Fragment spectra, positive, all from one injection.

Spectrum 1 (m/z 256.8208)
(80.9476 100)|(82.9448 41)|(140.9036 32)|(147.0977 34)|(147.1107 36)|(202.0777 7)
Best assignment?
Likely inorganic or metal-containing ion. Estimated probability 0.80. RT 730 s.

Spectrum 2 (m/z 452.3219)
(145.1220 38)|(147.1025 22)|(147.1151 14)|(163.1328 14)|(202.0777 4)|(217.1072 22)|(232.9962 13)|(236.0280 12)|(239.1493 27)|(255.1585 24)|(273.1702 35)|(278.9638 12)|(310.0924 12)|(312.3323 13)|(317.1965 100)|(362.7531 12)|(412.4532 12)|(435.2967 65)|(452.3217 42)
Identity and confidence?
By mass alone: 163.1328 C8H19O3+, 145.1220 C8H17O2+. No confident formula. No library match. RT 729 s.

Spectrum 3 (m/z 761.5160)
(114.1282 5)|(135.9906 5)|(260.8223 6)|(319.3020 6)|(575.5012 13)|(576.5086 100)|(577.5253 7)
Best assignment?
Best ion formula, uncertain: C40H75NO10P+. What was isolated is the M+1 isotope of that ion. Estimated probability 0.81. RT 730 s.

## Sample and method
MS platform: Orbitrap ID-X
Run type: pooled QC
Method: reverse phase, positive mode, MS/MS without DDA, Orbitrap ID-X
Data set: Komagataella phaffii lipids RP IDX
